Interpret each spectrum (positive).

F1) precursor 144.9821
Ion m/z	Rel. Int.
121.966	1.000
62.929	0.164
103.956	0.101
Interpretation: Reads as inorganic or metal-containing ion. tR 512 s.

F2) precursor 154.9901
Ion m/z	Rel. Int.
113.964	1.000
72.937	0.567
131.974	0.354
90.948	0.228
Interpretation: Reads as inorganic or metal-containing ion. tR 499 s.

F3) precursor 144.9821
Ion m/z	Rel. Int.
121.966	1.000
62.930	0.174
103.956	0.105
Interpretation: Reads as inorganic or metal-containing ion. tR 543 s.

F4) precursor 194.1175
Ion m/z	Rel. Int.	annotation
194.118	1.000	precursor
135.044	0.644	C8H7O2+
58.066	0.178	C3H8N+
Interpretation: Tentatively (4-carboxyphenyl)methyl-trimethylazanium, C[N+](C)(C)Cc1ccc(C(=O)O)cc1 (C11H16NO2, [M]+). tR 492 s.
Possible structures for C11H16NO2 [M]+ (probability): (4-carboxyphenyl)methyl-trimethylazanium, C[N+](C)(C)Cc1ccc(C(=O)O)cc1 (0.58); (3-carboxyphenyl)methyl-trimethylazanium, C[N+](C)(C)Cc1cccc(C(=O)O)c1 (0.06); not listed (0.36)

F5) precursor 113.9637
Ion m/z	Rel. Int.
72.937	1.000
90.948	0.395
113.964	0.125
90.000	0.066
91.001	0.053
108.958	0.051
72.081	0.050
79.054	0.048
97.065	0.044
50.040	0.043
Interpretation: Probably not a sample metabolite as such: iron adduct ion, FeC2H4NO+. tR 511 s.

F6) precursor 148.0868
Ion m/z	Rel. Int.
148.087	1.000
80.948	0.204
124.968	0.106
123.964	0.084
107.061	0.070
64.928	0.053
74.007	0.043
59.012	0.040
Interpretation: Ion formula probably C8H10N3+. tR 540 s.

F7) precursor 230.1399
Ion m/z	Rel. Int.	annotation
230.140	1.000	precursor
148.087	0.193	C8H10N3+
87.912	0.071
117.015	0.067
63.937	0.060
119.036	0.058	C5H3N4+
Interpretation: Tentatively Cc1cc(C)nc(Nc2nc(C)cc(C)n2)n1 (C12H15N5, [M+H]+). A better scan would help confirm this. tR 549 s.
Possible structures for C12H15N5 [M+H]+ (probability): Cc1cc(C)nc(Nc2nc(C)cc(C)n2)n1 (0.55); not listed (0.45)

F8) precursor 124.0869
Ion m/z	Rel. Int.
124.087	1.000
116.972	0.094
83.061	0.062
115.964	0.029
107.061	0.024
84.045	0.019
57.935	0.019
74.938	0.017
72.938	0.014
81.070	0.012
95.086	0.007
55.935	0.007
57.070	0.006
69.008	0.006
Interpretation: Ion formula C6H10N3+; adduct and structure open. tR 500 s.

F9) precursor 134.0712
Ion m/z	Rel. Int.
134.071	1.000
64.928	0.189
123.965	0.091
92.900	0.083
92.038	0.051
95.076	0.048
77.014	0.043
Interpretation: Ion formula C7H8N3+; adduct and structure open. A better scan would help confirm this. tR 532 s.

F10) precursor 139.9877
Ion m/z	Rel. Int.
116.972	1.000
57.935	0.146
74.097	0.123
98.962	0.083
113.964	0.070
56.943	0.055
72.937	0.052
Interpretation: Reads as inorganic or metal-containing ion. A better scan would help confirm this. tR 551 s.

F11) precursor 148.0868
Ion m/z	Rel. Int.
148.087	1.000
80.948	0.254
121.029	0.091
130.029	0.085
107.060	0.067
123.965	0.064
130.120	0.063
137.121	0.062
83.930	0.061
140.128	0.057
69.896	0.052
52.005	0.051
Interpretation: Ion formula C8H10N3+; adduct and structure open. A better scan would help confirm this. tR 510 s.

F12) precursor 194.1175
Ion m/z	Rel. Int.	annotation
194.117	1.000	precursor
135.044	0.679	C8H7O2+
58.066	0.186	C3H8N+
107.049	0.030	C7H7O+
Interpretation: Tentatively (4-carboxyphenyl)methyl-trimethylazanium, C[N+](C)(C)Cc1ccc(C(=O)O)cc1 (C11H16NO2, [M]+). tR 523 s.
Possible structures for C11H16NO2 [M]+ (probability): (4-carboxyphenyl)methyl-trimethylazanium, C[N+](C)(C)Cc1ccc(C(=O)O)cc1 (0.58); (3-carboxyphenyl)methyl-trimethylazanium, C[N+](C)(C)Cc1cccc(C(=O)O)c1 (0.06); not listed (0.36)

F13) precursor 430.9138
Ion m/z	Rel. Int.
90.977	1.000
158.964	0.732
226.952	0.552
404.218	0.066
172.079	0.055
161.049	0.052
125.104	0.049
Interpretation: Probably not a sample metabolite as such: salt cluster ion, C6H6O12Na7+. tR 509 s.

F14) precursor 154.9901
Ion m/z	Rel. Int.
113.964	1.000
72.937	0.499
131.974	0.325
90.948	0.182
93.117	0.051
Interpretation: Reads as inorganic or metal-containing ion. tR 537 s.

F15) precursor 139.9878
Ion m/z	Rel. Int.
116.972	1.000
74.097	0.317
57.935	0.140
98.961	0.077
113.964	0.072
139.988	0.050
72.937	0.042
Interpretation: Reads as inorganic or metal-containing ion. A better scan would help confirm this. tR 521 s.

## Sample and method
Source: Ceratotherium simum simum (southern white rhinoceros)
Mass spectrometer: Q Exactive
Preparation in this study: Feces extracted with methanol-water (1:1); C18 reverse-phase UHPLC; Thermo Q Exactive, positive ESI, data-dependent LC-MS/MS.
Run details: latitude and longitude as deposited: 32.88 N, 117.23 W; method: C18 reverse phase, positive ESI, Q Exactive; setting: zoo; sex: female; health: healthy; extract: methanol-water (1:1); material: feces
Study: SD Zoo - Rhino fecal samples 2019
Tags: Rhino, fecal
Repository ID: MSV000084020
